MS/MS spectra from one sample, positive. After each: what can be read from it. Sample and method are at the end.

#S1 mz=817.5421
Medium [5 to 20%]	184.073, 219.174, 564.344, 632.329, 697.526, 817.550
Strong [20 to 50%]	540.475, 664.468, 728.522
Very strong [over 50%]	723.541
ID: Tentative composition C48H73N4O7+. A better scan would help confirm this. RT 5.4 min.
Annotated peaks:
m/z 817.550 C48H73N4O7+ precursor
m/z 632.329 C36H46N3O7+ (C12H27N lost)
m/z 564.344 C33H46N3O5+
m/z 219.174 C15H23O+

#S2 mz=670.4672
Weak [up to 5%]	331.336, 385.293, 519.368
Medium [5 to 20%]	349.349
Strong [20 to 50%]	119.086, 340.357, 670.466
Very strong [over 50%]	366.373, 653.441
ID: Tentative composition C40H64NO7+. A better scan would help confirm this. RT 5.5 min.
Annotated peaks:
m/z 670.466 C40H64NO7+ precursor
m/z 653.441 C40H61O7+ (NH3 lost)
m/z 519.368 C31H51O6+ (C9H13NO lost)
m/z 366.373 C24H48NO+
m/z 349.349 C24H45O+
m/z 340.357 C22H46NO+
m/z 331.336 C24H43+
m/z 119.086 C9H11+

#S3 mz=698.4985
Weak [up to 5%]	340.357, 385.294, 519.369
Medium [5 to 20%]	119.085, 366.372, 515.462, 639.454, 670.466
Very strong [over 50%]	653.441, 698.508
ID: Mass differences fit C2H4 to 670.466, C2H7N to 653.441. Low-mass fragments fit 119.085 C9H11+. No confident formula. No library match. RT 5.5 min.

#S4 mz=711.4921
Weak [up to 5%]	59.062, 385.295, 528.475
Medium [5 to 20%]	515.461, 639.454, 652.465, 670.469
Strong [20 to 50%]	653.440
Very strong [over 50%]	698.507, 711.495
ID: Tentative composition C42H67N2O7+. This ion alone may not settle the call. RT 5.5 min.

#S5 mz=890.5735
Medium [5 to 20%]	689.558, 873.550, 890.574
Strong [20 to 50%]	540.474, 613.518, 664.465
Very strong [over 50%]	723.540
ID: Tentative composition C46H85NO13P+. RT 5.6 min.
Annotated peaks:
m/z 890.574 C46H85NO13P+ precursor
m/z 873.550 C46H82O13P+ (NH3 lost)
m/z 723.540 C42H75O9+ (C4H10NO4P lost)
m/z 613.518 C40H69O4+

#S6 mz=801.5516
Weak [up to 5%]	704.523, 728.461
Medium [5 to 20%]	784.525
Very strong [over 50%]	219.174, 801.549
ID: [M+NH4]+ of C48H69N3O6; best candidate, uncertain: Irganox 3114, CC(C)(C)c1cc(Cn2c(=O)n(Cc3cc(C(C)(C)C)c(O)c(C(C)(C)C)c3)c(=O)n(Cc3cc(C(C)(C)C)c(O)c(C(C)(C)C)c3)c2=O)cc(C(C)(C)C)c1O. RT 5.6 min.
Ranked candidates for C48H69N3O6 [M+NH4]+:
Irganox 3114, CC(C)(C)c1cc(Cn2c(=O)n(Cc3cc(C(C)(C)C)c(O)c(C(C)(C)C)c3)c(=O)n(Cc3cc(C(C)(C)C)c(O)c(C(C)(C)C)c3)c2=O)cc(C(C)(C)C)c1O 65%
not listed 35%
Annotated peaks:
m/z 801.549 C48H73N4O6+ precursor
m/z 784.525 C48H70N3O6+ (NH3 lost)
m/z 704.523 C45H70NO5+ (C3H3N3O lost)
m/z 219.174 C15H23O+

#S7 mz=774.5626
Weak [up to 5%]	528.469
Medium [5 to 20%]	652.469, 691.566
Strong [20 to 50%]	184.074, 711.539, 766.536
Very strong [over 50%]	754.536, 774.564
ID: Tentative composition C42H81NO9P+. RT 5.6 min.

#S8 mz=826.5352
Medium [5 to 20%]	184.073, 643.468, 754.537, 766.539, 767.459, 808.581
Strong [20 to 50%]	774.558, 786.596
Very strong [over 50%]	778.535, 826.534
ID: Tentative composition C48H77NO8P+. RT 5.6 min.

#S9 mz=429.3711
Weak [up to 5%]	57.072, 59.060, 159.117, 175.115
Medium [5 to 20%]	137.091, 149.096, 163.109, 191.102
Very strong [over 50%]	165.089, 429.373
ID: Composition C29H49O2+; not identified further. A better scan would help confirm this. RT 5.8 min.

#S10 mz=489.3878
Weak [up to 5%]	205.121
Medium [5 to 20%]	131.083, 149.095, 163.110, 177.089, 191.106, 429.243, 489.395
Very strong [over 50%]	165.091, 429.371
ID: Tentative composition C31H53O4+. Likely class: Prenol lipids. RT 5.8 min.
Annotated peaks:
m/z 489.395 C31H53O4+ precursor
m/z 429.371 C29H49O2+ (C2H4O2 lost)
m/z 205.121 C13H17O2+
m/z 191.106 C12H15O2+
m/z 165.091 C10H13O2+
m/z 149.095 C10H13O+

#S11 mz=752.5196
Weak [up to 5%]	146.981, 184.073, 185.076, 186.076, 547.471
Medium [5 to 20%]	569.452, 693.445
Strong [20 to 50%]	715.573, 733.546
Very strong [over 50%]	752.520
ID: Tentative composition C40H76NNaO8P+. RT 5.8 min.

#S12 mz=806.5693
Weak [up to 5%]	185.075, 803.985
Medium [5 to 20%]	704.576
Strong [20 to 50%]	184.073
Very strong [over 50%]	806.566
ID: Composition C46H81NO8P+; not identified further. RT 5.9 min.
Annotated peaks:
m/z 806.566 C46H81NO8P+ precursor
m/z 704.576 C43H79NO4P+ (C3H2O4 lost)
m/z 184.073 C5H15NO4P+

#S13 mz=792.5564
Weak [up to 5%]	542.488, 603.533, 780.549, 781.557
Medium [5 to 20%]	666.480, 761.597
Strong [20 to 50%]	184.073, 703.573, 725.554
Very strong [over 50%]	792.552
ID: Tentative composition C45H79NO8P+. RT 6.0 min.

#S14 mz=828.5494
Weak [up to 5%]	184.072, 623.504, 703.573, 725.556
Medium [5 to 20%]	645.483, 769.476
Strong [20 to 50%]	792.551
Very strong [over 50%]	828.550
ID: Tentative composition C46H80NNaO8P+. RT 6.0 min.

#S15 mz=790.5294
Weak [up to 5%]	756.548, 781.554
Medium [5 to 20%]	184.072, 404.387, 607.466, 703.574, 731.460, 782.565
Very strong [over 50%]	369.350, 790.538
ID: Tentative composition C43H78NNaO8P+. RT 6.0 min.
Annotated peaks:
m/z 790.538 C43H78NNaO8P+ precursor
m/z 731.460 C40H69NaO8P+ (C3H9N lost)

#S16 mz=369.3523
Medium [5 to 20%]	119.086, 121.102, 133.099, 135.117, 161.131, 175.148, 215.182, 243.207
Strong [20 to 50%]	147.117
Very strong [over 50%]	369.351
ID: [M+H-2H2O]+ of C27H48O2; a weak lead is 5beta-cholestane-3alpha,7alpha-diol, CC(C)CCCC(C)C1CCC2C3C(O)CC4CC(O)CCC4(C)C3CCC12C or something close to it. RT 6.1 min.
Ranked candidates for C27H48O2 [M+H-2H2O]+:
5-beta-cholestan-3-beta,6-beta-diol, CC(C)CCCC(C)C1CCC2C3CC(O)C4CC(O)CCC4(C)C3CCC12C 13%
CC(C)CCCC(C)C1CCC2C3CCC4CC(O)CC(O)C4(C)C3CCC12C 6%
5beta-cholestane-3alpha,7alpha-diol, CC(C)CCCC(C)C1CCC2C3C(O)CC4CC(O)CCC4(C)C3CCC12C 5%
5alpha-Hydroxycholesterol, CC(C)CCCC(C)C1CCC2C3CCC4(O)CC(O)CCC4(C)C3CCC12C 5%
not listed 71%
Annotated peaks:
m/z 369.351 C27H45+ precursor
m/z 175.148 C13H19+ (C14H26 lost)
m/z 147.117 C11H15+
m/z 135.117 C10H15+
m/z 121.102 C9H13+
m/z 119.086 C9H11+

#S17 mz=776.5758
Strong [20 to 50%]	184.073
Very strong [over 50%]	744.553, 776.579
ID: Tentative composition C42H83NO9P+. A better scan would help confirm this. RT 6.1 min.
Annotated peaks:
m/z 776.579 C42H83NO9P+ precursor
m/z 744.553 C41H79NO8P+ (CH4O lost)
m/z 184.073 C5H15NO4P+

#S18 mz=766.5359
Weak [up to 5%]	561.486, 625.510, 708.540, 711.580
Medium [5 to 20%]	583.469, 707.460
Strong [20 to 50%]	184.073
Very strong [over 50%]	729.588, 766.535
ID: Tentative composition C41H78NNaO8P+. A better scan would help confirm this. RT 6.2 min.

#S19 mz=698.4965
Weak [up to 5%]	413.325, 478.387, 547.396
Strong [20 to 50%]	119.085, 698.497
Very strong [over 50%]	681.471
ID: Tentative composition C42H68NO7+. RT 6.2 min.
Ranked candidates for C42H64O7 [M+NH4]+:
CCCCCCCCCCCCCCCCCC(=O)OCC(O)C1OC(c2ccc(C)c(C)c2)OC2COC(c3ccc(C)c(C)c3)OC21 14%
not listed 86%
Annotated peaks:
m/z 698.497 C42H68NO7+ precursor
m/z 681.471 C42H65O7+ (NH3 lost)
m/z 547.396 C33H55O6+ (C9H13NO lost)
m/z 119.085 C9H11+

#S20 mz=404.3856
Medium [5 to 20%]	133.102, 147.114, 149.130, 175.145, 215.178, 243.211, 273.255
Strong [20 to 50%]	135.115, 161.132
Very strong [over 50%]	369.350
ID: Mass differences fit H2O + NH3 to 369.350. Low-mass fragments fit 161.132 C12H17+, 133.102 C10H13+. Candidate ion formulas, none certain: C27H50NO+ (score 0.31, explains 35%). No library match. RT 6.3 min.

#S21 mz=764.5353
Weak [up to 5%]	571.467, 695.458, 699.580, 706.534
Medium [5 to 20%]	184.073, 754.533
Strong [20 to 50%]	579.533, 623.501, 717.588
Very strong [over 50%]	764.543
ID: Likely formula C40H78NO10P ([M+H]+, ion C40H79NO10P+). A better scan would help confirm this. RT 6.3 min.
Annotated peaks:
m/z 764.543 C40H79NO10P+ precursor
m/z 623.501 C34H72O7P+ (C6H7NO3 lost)
m/z 579.533 C37H71O4+ (C3H8NO6P lost)
m/z 184.073 C5H15NO4P+

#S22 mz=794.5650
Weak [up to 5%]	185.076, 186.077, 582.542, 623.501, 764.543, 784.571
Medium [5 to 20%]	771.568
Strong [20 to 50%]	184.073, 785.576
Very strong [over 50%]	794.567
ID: Tentative composition C45H81NO8P+. RT 6.3 min.

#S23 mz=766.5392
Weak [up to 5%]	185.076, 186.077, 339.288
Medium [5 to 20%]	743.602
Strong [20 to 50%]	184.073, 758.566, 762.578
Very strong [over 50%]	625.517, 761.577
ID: Composition C43H77NO8P+; not identified further. RT 6.5 min.

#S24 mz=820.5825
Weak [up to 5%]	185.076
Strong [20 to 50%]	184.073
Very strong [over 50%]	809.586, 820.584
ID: Tentative composition C47H83NO8P+. RT 6.6 min.

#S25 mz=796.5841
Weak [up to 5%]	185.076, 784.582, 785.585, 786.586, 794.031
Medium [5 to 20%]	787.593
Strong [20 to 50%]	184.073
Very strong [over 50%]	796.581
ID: Tentative composition C45H83NO8P+. RT 6.7 min.
Annotated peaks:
m/z 796.581 C45H83NO8P+ precursor
m/z 184.073 C5H15NO4P+

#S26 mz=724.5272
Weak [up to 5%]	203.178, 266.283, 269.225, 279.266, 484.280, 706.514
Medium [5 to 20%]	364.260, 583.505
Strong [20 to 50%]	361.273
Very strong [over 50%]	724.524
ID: Tentatively the lipid PE O-36:5 (C41H74NO7P, [M+H]+). RT 6.8 min.
Annotated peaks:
m/z 724.524 C41H75NO7P+ precursor
m/z 583.505 C39H67O3+ (C2H8NO4P lost)
m/z 484.280 C25H43NO6P+
m/z 364.260 C18H39NO4P+
m/z 361.273 C23H37O3+
m/z 279.266 C19H35O+

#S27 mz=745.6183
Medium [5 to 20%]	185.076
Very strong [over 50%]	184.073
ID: Likely the lipid SM 37:1;O2 (C42H85N2O6P, [M+H]+). RT 6.9 min.
Annotated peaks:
m/z 184.073 C5H15NO4P+

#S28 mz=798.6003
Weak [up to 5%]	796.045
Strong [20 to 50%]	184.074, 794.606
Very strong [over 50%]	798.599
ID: Tentative composition C45H85NO8P+. RT 6.9 min.

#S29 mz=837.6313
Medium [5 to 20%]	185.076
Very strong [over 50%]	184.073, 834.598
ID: Tentative composition C44H90N2O10P+. RT 7.0 min.

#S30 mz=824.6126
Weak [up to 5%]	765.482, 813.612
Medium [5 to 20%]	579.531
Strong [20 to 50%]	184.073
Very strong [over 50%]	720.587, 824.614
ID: Likely formula C47H86NO8P ([M+H]+, ion C47H87NO8P+). RT 7.3 min.
Annotated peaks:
m/z 824.614 C47H87NO8P+ precursor
m/z 579.531 C37H71O4+
m/z 184.073 C5H15NO4P+

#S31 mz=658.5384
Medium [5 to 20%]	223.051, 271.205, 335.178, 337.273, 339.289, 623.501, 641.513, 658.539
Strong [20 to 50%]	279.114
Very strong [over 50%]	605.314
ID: Composition C41H72NO5+; not identified further. A better scan would help confirm this. Much of the strong signal is not assigned to this ion. RT 7.3 min.

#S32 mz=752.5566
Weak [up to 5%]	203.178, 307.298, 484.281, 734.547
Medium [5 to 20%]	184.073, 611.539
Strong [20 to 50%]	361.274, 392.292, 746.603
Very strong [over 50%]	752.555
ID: Composition C43H79NO7P+; not identified further. RT 7.4 min.
Annotated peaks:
m/z 752.555 C43H79NO7P+ precursor
m/z 611.539 C41H71O3+ (C2H8NO4P lost)
m/z 484.281 C25H43NO6P+
m/z 361.274 C23H37O3+
m/z 184.073 C5H15NO4P+

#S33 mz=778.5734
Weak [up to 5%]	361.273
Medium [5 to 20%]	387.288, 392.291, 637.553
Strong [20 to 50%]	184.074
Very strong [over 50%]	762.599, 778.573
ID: Tentative composition C45H81NO7P+. A better scan would help confirm this. RT 7.4 min.

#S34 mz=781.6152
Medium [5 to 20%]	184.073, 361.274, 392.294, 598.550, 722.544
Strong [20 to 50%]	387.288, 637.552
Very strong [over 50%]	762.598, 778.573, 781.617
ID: Tentative composition C45H86N2O6P+. A better scan would help confirm this. RT 7.4 min.
Annotated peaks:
m/z 781.617 C45H86N2O6P+ precursor
m/z 762.598 C45H83N2O5P+•
m/z 722.544 C42H77NO6P+ (C3H9N lost)
m/z 387.288 C25H39O3+
m/z 184.073 C5H15NO4P+

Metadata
Organism or sample type: Homo sapiens
Study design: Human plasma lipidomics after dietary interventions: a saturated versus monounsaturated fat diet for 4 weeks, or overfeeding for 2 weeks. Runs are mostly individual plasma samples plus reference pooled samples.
Material: plasma
Study: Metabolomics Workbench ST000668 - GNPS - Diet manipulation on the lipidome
